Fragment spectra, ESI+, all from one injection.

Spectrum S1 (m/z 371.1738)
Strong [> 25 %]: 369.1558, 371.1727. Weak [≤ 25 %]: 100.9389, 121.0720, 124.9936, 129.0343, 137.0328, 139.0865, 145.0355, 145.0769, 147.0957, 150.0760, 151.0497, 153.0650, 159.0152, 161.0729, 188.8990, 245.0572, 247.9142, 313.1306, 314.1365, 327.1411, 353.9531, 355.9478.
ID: Fragments with one fitting formula: 150.0760 C5H12NO4+, 139.0865 C7H11N2O+. Formula: undetermined. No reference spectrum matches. RT = 1.2 min

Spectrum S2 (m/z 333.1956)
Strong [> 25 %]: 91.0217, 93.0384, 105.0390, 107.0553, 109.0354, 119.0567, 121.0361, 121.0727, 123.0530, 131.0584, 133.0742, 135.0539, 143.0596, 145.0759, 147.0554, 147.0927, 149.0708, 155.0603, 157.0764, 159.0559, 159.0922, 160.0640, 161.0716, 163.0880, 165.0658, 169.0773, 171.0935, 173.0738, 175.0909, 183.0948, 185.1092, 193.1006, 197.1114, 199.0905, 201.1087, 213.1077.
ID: Fragments with one fitting formula: 159.0922 C10H11N2+, 157.0764 C10H9N2+, 145.0759 C9H9N2+. Often a marker: 159.0922 (tryptophan immonium); isomers are possible. Formula: undetermined. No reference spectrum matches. RT = 1.3 min

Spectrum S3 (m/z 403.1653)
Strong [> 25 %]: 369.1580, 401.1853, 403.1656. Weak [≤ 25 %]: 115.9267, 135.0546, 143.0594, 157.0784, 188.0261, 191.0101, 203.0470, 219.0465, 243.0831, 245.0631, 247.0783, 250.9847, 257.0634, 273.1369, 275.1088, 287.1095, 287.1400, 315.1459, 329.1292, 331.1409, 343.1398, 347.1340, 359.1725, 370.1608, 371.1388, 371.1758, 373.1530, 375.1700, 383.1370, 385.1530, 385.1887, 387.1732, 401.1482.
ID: Losses from the precursor: CH2O to 373.1530, CH4O to 371.1388. Formula candidates: C16H27N4O6S+, score 0.18. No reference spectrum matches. RT = 1.3 min

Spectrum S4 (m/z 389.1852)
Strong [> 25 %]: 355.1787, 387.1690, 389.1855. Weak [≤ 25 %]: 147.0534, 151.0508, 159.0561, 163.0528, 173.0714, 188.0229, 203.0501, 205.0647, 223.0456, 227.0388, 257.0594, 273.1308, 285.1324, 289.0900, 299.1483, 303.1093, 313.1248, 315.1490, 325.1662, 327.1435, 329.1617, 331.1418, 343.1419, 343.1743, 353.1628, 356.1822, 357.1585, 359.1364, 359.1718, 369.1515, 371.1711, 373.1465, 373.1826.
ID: Best ion formula, uncertain: C19H26ClN6O+. A better scan would help confirm this. RT = 1.4 min

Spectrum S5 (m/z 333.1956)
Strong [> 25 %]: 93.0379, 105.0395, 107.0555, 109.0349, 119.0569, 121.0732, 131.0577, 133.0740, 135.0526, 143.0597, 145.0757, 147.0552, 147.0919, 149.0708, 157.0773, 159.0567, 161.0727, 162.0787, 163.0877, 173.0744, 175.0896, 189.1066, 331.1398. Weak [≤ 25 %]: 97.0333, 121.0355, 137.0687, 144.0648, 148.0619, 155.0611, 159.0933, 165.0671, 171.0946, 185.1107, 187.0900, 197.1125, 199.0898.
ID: Fragments with one fitting formula: 147.0919 C9H11N2+, 145.0757 C9H9N2+. Formula: undetermined. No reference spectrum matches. RT = 1.3 min

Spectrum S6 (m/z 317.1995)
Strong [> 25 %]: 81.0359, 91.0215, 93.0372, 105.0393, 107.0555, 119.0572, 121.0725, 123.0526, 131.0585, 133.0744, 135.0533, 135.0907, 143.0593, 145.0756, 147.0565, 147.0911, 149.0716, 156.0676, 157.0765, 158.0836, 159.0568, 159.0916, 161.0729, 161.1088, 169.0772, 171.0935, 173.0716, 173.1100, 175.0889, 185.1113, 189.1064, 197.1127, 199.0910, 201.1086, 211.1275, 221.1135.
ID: Fragments with one fitting formula: 159.0916 C10H11N2+, 157.0765 C10H9N2+, 147.0911 C9H11N2+, 145.0756 C9H9N2+. Often a marker: 159.0916 (tryptophan immonium); isomers are possible. Formula: undetermined. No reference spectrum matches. RT = 1.3 min

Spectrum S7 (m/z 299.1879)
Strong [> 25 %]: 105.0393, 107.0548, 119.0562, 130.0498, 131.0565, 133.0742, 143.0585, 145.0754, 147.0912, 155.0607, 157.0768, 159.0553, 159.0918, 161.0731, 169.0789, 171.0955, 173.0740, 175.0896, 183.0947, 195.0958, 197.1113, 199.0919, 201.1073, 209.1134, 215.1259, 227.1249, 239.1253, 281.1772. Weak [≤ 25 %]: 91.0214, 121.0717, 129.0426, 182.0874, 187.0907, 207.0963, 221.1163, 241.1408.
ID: Losses from the precursor: H2O to 281.1772. Fragments with one fitting formula: 159.0918 C10H11N2+, 155.0607 C10H7N2+, 147.0912 C9H11N2+. Often a marker: 159.0918 (tryptophan immonium); isomers are possible. Formula: undetermined. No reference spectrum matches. RT = 1.4 min

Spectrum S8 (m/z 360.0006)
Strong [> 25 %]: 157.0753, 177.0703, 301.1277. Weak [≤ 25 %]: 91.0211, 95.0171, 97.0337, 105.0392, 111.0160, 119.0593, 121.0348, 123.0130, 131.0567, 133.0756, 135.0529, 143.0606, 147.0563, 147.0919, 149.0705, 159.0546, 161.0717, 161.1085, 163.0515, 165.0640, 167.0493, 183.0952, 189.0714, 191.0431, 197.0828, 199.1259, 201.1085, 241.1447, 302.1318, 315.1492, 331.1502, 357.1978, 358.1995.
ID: Fragments with one fitting formula: 147.0919 C9H11N2+, 143.0606 C9H7N2+, 133.0756 C8H9N2+. Formula: undetermined. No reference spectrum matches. RT = 1.1 min

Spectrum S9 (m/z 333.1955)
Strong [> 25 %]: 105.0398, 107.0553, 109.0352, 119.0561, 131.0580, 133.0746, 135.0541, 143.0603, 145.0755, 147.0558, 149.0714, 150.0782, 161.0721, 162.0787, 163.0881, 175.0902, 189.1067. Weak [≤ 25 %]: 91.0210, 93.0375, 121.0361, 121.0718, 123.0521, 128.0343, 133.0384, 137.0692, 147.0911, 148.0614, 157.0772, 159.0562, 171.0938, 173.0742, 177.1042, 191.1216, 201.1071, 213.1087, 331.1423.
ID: Fragments with one fitting formula: 147.0911 C9H11N2+, 145.0755 C9H9N2+, 143.0603 C9H7N2+, 128.0343 C5H6NO3+. Formula: undetermined. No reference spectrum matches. RT = 1.3 min

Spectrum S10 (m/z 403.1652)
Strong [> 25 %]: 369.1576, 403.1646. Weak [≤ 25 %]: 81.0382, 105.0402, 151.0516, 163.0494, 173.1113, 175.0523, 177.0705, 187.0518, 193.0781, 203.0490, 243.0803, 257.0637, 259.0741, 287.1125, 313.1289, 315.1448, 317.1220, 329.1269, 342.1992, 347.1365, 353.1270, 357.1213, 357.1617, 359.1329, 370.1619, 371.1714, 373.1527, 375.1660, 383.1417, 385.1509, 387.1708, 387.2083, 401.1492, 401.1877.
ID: Losses from the precursor: CH2O to 373.1527. Formula: undetermined. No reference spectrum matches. RT = 1.2 min

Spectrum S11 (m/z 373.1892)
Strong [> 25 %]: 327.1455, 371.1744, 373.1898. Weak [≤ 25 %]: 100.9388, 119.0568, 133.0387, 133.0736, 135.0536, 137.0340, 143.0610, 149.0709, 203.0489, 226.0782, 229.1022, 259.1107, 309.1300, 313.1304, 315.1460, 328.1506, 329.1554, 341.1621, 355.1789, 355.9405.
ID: Losses from the precursor: H2O to 355.1789, CH4O to 341.1621. Fragments with one fitting formula: 137.0340 C6H5N2O2+. Formula: undetermined. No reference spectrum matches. RT = 1.3 min

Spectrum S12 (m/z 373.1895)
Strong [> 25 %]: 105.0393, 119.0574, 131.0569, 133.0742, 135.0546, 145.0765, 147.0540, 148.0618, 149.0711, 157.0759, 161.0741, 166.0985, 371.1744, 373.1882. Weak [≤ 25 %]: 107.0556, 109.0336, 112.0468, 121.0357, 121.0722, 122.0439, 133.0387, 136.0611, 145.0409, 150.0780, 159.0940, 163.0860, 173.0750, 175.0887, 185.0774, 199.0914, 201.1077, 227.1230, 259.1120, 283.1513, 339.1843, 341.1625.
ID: Losses from the precursor: CH4O to 341.1625. Fragments with one fitting formula: 157.0759 C10H9N2+, 148.0618 C6H6N5+, 145.0765 C9H9N2+. Formula: undetermined. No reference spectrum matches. RT = 1.4 min

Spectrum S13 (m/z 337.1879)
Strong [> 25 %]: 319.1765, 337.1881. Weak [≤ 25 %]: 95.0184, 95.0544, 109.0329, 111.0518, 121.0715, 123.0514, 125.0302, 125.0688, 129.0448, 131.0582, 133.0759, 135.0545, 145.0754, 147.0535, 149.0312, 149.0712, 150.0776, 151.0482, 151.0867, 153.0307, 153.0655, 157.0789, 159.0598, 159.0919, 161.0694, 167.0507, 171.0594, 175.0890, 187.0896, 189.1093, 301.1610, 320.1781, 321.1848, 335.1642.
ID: C16H25N4O4+; most likely C16H24N4O4 as [M+H]+. No structure assigned. RT = 1.1 min.
Peaks:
  129.0448 C8H5N2+
  133.0759 C8H9N2+
  135.0545 C7H7N2O+
  145.0754 C9H9N2+ loss of C7H16N2O4
  151.0867 C8H11N2O+ loss of C8H14N2O3
  153.0655 C7H9N2O2+ loss of C9H16N2O2
  159.0919 C10H11N2+ loss of C6H14N2O4
  319.1765 C16H23N4O3+ loss of H2O
  337.1881 precursor

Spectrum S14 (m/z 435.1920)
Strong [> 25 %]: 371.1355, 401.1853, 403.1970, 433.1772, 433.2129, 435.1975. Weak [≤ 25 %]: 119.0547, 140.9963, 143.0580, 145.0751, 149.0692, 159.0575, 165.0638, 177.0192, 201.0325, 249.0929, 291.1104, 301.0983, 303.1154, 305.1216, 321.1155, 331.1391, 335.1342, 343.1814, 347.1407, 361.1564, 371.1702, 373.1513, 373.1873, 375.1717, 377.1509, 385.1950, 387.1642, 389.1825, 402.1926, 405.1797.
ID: Best ion formula, uncertain: C25H27N2O5+. RT = 1.3 min

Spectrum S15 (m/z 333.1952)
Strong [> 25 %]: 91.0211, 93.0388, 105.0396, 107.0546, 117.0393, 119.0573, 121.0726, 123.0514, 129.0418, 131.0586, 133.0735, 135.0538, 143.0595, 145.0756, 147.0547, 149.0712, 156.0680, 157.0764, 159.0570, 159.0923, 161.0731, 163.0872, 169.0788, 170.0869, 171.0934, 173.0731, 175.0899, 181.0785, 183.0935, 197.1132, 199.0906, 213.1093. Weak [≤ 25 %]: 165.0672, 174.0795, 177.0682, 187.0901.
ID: Fragments with one fitting formula: 159.0923 C10H11N2+, 157.0764 C10H9N2+, 145.0756 C9H9N2+. Often a marker: 159.0923 (tryptophan immonium); isomers are possible. Formula: undetermined. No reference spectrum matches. RT = 1.2 min

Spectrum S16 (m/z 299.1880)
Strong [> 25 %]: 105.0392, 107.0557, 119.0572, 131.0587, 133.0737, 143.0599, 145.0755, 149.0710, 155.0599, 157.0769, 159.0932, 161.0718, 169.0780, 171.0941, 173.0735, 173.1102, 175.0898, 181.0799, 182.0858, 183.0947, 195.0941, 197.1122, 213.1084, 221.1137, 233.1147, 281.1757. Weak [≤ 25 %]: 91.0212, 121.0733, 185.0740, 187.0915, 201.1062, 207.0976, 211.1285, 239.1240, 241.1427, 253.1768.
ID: Fragments with one fitting formula: 145.0755 C9H9N2+, 143.0599 C9H7N2+. Formula: undetermined. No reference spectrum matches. RT = 1.4 min

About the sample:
MS platform: maXis
Extract: dichloromethane-methanol (1:1)
Method: C18 reverse phase, ESI positive, maXis
Run type: standard
Title: Sarcophyton coral samples from Palau
